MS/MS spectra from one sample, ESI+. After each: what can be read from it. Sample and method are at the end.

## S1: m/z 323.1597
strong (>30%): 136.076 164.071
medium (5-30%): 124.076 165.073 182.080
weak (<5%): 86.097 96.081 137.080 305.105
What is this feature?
Best ion formula, uncertain: C16H23N2O5+. RT 4.1 min.
Fragment ions: 164.071 C9H10NO2+; 136.076 C8H10NO+; 124.076 C7H10NO+; 86.097 C5H12N+

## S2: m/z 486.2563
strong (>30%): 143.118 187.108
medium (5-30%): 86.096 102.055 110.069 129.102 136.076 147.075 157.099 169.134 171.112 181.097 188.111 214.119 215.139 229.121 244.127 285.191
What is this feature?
Best ion formula, uncertain: C21H36N5O8+. Another ion of the same compound would help confirm this. RT 3.4 min.
Fragment ions: 285.191 C13H25N4O3+; 229.121 C15H17O2+; 215.139 C10H19N2O3+; 214.119 C9H16N3O3+; 187.108 C8H15N2O3+; 181.097 C9H13N2O2+; 171.112 C8H15N2O2+; 143.118 C7H15N2O+; 136.076 C8H10NO+; 129.102 C6H13N2O+; 102.055 C4H8NO2+; 86.096 C5H12N+

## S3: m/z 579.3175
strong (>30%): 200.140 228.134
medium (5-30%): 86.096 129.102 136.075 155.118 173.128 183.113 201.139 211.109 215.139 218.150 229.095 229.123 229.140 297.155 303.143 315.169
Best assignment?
Small ions: 173.128 C8H17N2O2+, 155.118 C8H15N2O+, 129.102 C6H13N2O+, 86.096 C5H12N+. No formula scored well. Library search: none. RT 3.6 min.

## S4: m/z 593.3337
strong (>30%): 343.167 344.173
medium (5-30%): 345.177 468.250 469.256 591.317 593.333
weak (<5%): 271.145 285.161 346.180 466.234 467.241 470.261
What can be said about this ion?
C33H45N4O6+; most likely C33H44N4O6 as [M+H]+. No structure assigned. Class: Tetrapyrroles and derivatives. RT 4.6 min.
Chance of each structure for C33H44N4O6 [M+H]+: CCC1=C(C)C(Cc2[nH]c(C=C3N=C(CC4NC(=O)C(C)C4CC)C(C)=C3CCC(=O)O)c(CCC(=O)O)c2C)NC1=O (in silico): 0.16; not listed: 0.84
Fragment ions: 593.333 C33H45N4O6+ (precursor); 468.250 C26H34N3O5+; 466.234 C26H32N3O5+; 344.173 C19H24N2O4+•; 343.167 C19H23N2O4+

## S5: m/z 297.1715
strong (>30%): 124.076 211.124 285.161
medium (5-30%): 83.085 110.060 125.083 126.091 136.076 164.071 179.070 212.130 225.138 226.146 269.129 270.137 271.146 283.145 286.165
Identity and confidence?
Small ions: 136.076 C8H10NO+, 124.076 C7H10NO+, 110.060 C6H8NO+, 83.085 C6H11+. No formula scored well. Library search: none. RT 4.6 min.

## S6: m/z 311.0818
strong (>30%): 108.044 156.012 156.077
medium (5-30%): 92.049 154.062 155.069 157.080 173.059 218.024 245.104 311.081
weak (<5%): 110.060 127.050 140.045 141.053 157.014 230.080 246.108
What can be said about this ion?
Likely Sulfadimethoxine, COc1cc(NS(=O)(=O)c2ccc(N)cc2)nc(OC)n1 (C12H14N4O4S, [M+H]+). Class: Benzene and substituted derivatives. RT 4.8 min.
Chance of each structure for C12H14N4O4S [M+H]+: Sulfadimethoxine, COc1cc(NS(=O)(=O)c2ccc(N)cc2)nc(OC)n1: 0.79; sulphamoprine, COc1cc(OC)nc(NS(=O)(=O)c2ccc(N)cc2)n1: 0.09; Sulfadoxine, COc1ncnc(NS(=O)(=O)c2ccc(N)cc2)c1OC: 0.05; not listed: 0.07
Fragment ions: 311.081 C12H15N4O4S+ (precursor); 245.104 C12H13N4O2+ loss of H2O2S; 156.077 C6H10N3O2+; 156.012 C6H6NO2S+; 154.062 C6H8N3O2+; 108.044 C6H6NO+; 92.049 C6H6N+

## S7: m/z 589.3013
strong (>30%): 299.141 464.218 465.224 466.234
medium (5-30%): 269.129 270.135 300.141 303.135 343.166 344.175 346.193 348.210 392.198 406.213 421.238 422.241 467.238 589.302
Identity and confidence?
C33H41N4O6+; most likely C33H40N4O6 as [M+H]+. No structure assigned. Class: Tetrapyrroles and derivatives. RT 5.0 min.
Chance of each structure for C33H40N4O6 [M+H]+: CC=C1C(=CC2=NC(=Cc3[nH]c(CC4NC(=O)C(CC)=C4C)c(C)c3CCC(=O)O)C(CCC(=O)O)=C2C)NC(=O)C1C (in silico): 0.13; not listed: 0.87
Fragment ions: 589.302 C33H41N4O6+ (precursor); 466.234 C26H32N3O5+; 465.224 C26H31N3O5+•; 464.218 C26H30N3O5+; 406.213 C24H28N3O3+; 348.210 C24H28O2+•; 344.175 C22H22N3O+; 343.166 C19H23N2O4+; 303.135 C16H19N2O4+; 299.141 C20H17N3+•; 269.129 C16H17N2O2+

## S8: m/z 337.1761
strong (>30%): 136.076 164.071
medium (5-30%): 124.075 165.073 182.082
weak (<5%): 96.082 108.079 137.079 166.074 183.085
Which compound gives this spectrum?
Best ion formula, uncertain: C17H25N2O5+. RT 4.3 min.
Fragment ions: 182.082 C9H12NO3+; 164.071 C9H10NO2+; 136.076 C8H10NO+; 124.075 C7H10NO+

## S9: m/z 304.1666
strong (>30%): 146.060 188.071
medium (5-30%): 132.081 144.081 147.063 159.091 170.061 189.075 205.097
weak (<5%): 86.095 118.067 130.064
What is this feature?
Tentatively Val-trp, CC(C)C(N)C(=O)NC(Cc1c[nH]c2ccccc12)C(=O)O or a related isomer (C16H21N3O3, [M+H]+). Class: Carboxylic acids and derivatives. RT 3.7 min.
Chance of each structure for C16H21N3O3 [M+H]+: Val-trp, CC(C)C(N)C(=O)NC(Cc1c[nH]c2ccccc12)C(=O)O: 0.63; 2-(2-aminopentanoylamino)-3-(1H-indol-3-yl)propanoic acid, CCCC(N)C(=O)NC(Cc1c[nH]c2ccccc12)C(=O)O: 0.07; tryptophylvaline, CC(C)C(NC(=O)C(N)Cc1c[nH]c2ccccc12)C(=O)O: 0.04; not listed: 0.26
Fragment ions: 205.097 C11H13N2O2+ loss of C5H9NO; 188.071 C11H10NO2+; 159.091 C10H11N2+; 146.060 C9H8NO+; 144.081 C10H10N+; 132.081 C9H10N+

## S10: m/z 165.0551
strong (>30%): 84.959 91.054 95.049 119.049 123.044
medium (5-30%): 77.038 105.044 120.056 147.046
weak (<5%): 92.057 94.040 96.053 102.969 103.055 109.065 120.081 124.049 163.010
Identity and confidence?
Best ion formula, uncertain: C9H9O3+. This scan alone may not settle the call. RT 0.9 min.
Fragment ions: 123.044 C7H7O2+ loss of C2H2O; 119.049 C8H7O+ loss of CH2O2; 109.065 C7H9O+ loss of C2O2; 95.049 C6H7O+ loss of C3H2O2; 91.054 C7H7+ loss of C2H2O3; 77.038 C6H5+ loss of C3H4O3

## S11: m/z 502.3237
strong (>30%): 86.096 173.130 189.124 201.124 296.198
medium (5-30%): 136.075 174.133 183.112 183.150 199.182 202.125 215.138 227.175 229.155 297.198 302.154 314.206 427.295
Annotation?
C23H44N5O7+; most likely C23H43N5O7 as [M+H]+. No structure assigned. This scan alone may not settle the call. RT 4.3 min.
Fragment ions: 314.206 C15H28N3O4+; 296.198 C17H28O4+•; 229.155 C11H21N2O3+; 227.175 C12H23N2O2+; 215.138 C10H19N2O3+; 86.096 C5H12N+

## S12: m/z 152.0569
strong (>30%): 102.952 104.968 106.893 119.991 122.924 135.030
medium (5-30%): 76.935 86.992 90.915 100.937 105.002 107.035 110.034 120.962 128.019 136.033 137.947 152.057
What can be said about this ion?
Composition C5H6N5O+; not identified further. This scan alone may not settle the call. Much of the strong signal is not assigned to this ion. RT 1.1 min.

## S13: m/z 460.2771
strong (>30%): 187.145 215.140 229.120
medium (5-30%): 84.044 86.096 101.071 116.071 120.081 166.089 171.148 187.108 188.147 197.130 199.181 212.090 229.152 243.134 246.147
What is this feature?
Best ion formula, uncertain: C20H38N5O7+. RT 3.9 min.
Fragment ions: 243.134 C11H19N2O4+; 215.140 C10H19N2O3+; 212.090 C8H12N4O3+•; 187.108 C8H15N2O3+; 120.081 C8H10N+; 116.071 C5H10NO2+; 101.071 C4H9N2O+; 86.096 C5H12N+; 84.044 C4H6NO+

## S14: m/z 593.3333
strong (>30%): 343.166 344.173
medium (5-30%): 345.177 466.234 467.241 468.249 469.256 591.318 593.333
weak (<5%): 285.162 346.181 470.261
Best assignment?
C33H45N4O6+; most likely C33H44N4O6 as [M+H]+. No structure assigned. Class: Tetrapyrroles and derivatives. RT 4.7 min.
Chance of each structure for C33H44N4O6 [M+H]+: CCC1=C(C)C(=O)NC1CC1=NC(=Cc2[nH]c(CC3NC(=O)C(CC)C3C)c(C)c2CCC(=O)O)C(CCC(=O)O)=C1C (in silico): 0.12; CCC=C(C)C(Cc1[nH]c(C=C2N=C(CC3NC(=O)C(C)=C3CC)C(C)=C2CCC(=O)O)c(CCC(=O)O)c1C)NC=O: 0.04; not listed: 0.84
Fragment ions: 593.333 C33H45N4O6+ (precursor); 468.249 C26H34N3O5+; 466.234 C26H32N3O5+; 344.173 C19H24N2O4+•; 343.166 C19H23N2O4+

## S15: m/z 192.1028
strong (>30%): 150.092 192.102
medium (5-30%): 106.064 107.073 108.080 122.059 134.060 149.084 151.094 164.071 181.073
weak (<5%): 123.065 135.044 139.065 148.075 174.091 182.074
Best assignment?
Composition C11H14NO2+; not identified further. This scan alone may not settle the call. RT 4.0 min.

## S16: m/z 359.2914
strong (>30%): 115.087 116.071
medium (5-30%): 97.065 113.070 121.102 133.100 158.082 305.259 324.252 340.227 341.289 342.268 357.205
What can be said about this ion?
Tentatively 3-hydroxytetradecanoyl ornithine, CCCCCCCCCCCC(O)CC(=O)NC(CCCN)C(=O)O or a related isomer (C19H38N2O4, [M+H]+). Class: Carboxylic acids and derivatives. RT 5.2 min.
Chance of each structure for C19H38N2O4 [M+H]+: 3-hydroxytetradecanoyl ornithine, CCCCCCCCCCCC(O)CC(=O)NC(CCCN)C(=O)O: 0.68; not listed: 0.32
Fragment ions: 324.252 C19H34NO3+ loss of H2O + NH3; 305.259 C19H33N2O+ loss of 3 H2O; 158.082 C7H12NO3+; 133.100 C10H13+; 121.102 C9H13+; 116.071 C5H10NO2+; 115.087 C5H11N2O+; 113.070 C5H9N2O+; 97.065 C6H9O+

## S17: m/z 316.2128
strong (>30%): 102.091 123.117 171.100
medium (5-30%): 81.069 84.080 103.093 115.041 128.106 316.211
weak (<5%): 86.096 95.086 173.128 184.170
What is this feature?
C16H30NO5+; most likely C16H29NO5 as [M+H]+. No structure assigned. Class: Fatty Acyls. RT 3.6 min.
Chance of each structure for C16H29NO5 [M+H]+: COC(=O)CCC(=O)OCCN1C(C)(C)CC(O)CC1(C)C: 0.11; CC1(C)CC(OC(=O)CCCC(=O)O)CC(C)(C)N1CCO (in silico): 0.03; COC(=O)CCC(=O)OC1CC(C)(C)N(CCO)C(C)(C)C1 (in silico): 0.03; not listed: 0.83
Fragment ions: 316.211 C16H30NO5+ (precursor); 128.106 C7H14NO+; 123.117 C9H15+; 102.091 C5H12NO+; 95.086 C7H11+; 86.096 C5H12N+; 81.069 C6H9+

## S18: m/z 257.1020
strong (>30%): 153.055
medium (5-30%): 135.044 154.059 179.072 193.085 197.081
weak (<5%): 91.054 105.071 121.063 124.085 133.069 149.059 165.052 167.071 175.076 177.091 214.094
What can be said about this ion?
Best ion formula, uncertain: C12H17O6+. Another ion of the same compound would help confirm this. RT 4.2 min.
Fragment ions: 197.081 C10H13O4+ loss of C2H4O2; 193.085 C11H13O3+ loss of CH2O2 + H2O; 153.055 C8H9O3+; 135.044 C8H7O2+

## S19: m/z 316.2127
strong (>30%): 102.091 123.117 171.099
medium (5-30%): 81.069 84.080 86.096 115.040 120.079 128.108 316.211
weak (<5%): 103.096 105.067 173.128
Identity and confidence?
C16H30NO5+; most likely C16H29NO5 as [M+H]+. No structure assigned. RT 3.7 min.
Chance of each structure for C16H29NO5 [M+H]+: COC(=O)CCC(=O)OCCN1C(C)(C)CC(O)CC1(C)C: 0.11; CC1(C)CC(OC(=O)CCCC(=O)O)CC(C)(C)N1CCO (in silico): 0.03; COC(=O)CCC(=O)OC1CC(C)(C)N(CCO)C(C)(C)C1 (in silico): 0.03; not listed: 0.83
Fragment ions: 316.211 C16H30NO5+ (precursor); 128.108 C7H14NO+; 123.117 C9H15+; 115.040 C5H7O3+; 102.091 C5H12NO+; 86.096 C5H12N+; 81.069 C6H9+

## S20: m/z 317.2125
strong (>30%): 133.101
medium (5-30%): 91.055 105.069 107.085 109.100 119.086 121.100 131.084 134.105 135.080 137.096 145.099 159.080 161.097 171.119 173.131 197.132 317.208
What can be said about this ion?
C20H29O3+; most likely C20H28O3 as [M+H]+. No structure assigned. RT 5.0 min.
Chance of each structure for C20H28O3 [M+H]+: hydroxyretinoate, CC(C=CC1=C(C)C(O)CCC1(C)C)=CC=CC(C)=CC(=O)O: 0.26; CC(C=C=C1C(C)(C)CC(O)CC1(C)O)=CC=CC(C)=CC=O: 0.07; 18-hydroxyretinoate, CC(C=CC1=C(CO)CCCC1(C)C)=CC=CC(C)=CC(=O)O: 0.04; CCC=CCC=CC=CC=CC1OC(=O)CCCC=CCC1O: 0.04; not listed: 0.59
Fragment ions: 317.208 C20H29O3+ (precursor); 197.132 C15H17+; 159.080 C11H11O+; 137.096 C9H13O+; 135.080 C9H11O+; 133.101 C10H13+; 119.086 C9H11+; 107.085 C8H11+; 105.069 C8H9+

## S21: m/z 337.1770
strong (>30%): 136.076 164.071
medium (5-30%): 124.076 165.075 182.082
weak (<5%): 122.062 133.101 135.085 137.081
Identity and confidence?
Best ion formula, uncertain: C17H25N2O5+. RT 4.5 min.
Fragment ions: 182.082 C9H12NO3+; 164.071 C9H10NO2+; 136.076 C8H10NO+; 133.101 C10H13+; 124.076 C7H10NO+

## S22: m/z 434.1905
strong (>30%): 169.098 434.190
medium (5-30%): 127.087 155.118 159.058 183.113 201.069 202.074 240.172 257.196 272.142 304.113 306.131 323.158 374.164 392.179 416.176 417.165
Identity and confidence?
C17H32N5O4S2+; most likely C17H31N5O4S2 as [M+H]+. No structure assigned. RT 1.4 min.
Fragment ions: 434.190 C17H32N5O4S2+ (precursor); 416.176 C17H30N5O3S2+ loss of H2O; 392.179 C15H30N5O3S2+ loss of C2H2O; 323.158 C12H27N4O2S2+; 306.131 C12H24N3O2S2+; 304.113 C12H22N3O2S2+; 272.142 C12H22N3O2S+; 257.196 C12H25N4O2+; 183.113 C9H15N2O2+; 169.098 C8H13N2O2+; 159.058 C6H11N2OS+; 155.118 C8H15N2O+; 127.087 C6H11N2O+

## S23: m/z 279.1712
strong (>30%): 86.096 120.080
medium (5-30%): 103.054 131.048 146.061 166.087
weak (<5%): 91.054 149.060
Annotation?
Tentatively H-Leu-Phe-OH, CC(C)CC(N)C(=O)NC(Cc1ccccc1)C(=O)O or a related isomer (C15H22N2O3, [M+H]+). Class: Carboxylic acids and derivatives. RT 3.9 min.
Chance of each structure for C15H22N2O3 [M+H]+: H-Leu-Phe-OH, CC(C)CC(N)C(=O)NC(Cc1ccccc1)C(=O)O: 0.52; H-Ile-Phe, CCC(C)C(N)C(=O)NC(Cc1ccccc1)C(=O)O: 0.06; not listed: 0.42
Fragment ions: 166.087 C9H12NO2+; 146.061 C9H8NO+; 131.048 C9H7O+; 120.080 C8H10N+; 103.054 C8H7+; 86.096 C5H12N+

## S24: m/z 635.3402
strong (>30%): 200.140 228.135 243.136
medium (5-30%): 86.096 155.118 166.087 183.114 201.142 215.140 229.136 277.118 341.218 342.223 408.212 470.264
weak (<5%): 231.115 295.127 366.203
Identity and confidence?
Small ions: 155.118 C8H15N2O+, 86.096 C5H12N+. No formula scored well. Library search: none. RT 4.4 min.

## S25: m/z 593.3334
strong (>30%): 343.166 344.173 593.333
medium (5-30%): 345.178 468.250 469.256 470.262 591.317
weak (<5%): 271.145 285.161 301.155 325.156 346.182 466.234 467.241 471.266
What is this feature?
C33H45N4O6+; most likely C33H44N4O6 as [M+H]+. No structure assigned. Class: Tetrapyrroles and derivatives. RT 4.6 min.
Chance of each structure for C33H44N4O6 [M+H]+: CCC1=C(C)C(=O)NC1CC1=NC(=Cc2[nH]c(CC3NC(=O)C(CC)C3C)c(C)c2CCC(=O)O)C(CCC(=O)O)=C1C (in silico): 0.12; CCC=C(C)C(Cc1[nH]c(C=C2N=C(CC3NC(=O)C(C)=C3CC)C(C)=C2CCC(=O)O)c(CCC(=O)O)c1C)NC=O: 0.04; not listed: 0.84
Fragment ions: 593.333 C33H45N4O6+ (precursor); 469.256 C26H35N3O5+•; 468.250 C26H34N3O5+; 344.173 C19H24N2O4+•; 343.166 C19H23N2O4+

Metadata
Sample origin: Kyphosus hawaiiensis
Acquired on: maXis
Preparation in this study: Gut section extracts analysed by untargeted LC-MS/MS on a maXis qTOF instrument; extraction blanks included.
Material: hindgut
Setting: farmed
Treatment: mixed Sargassum and Gracilaria diet
Project: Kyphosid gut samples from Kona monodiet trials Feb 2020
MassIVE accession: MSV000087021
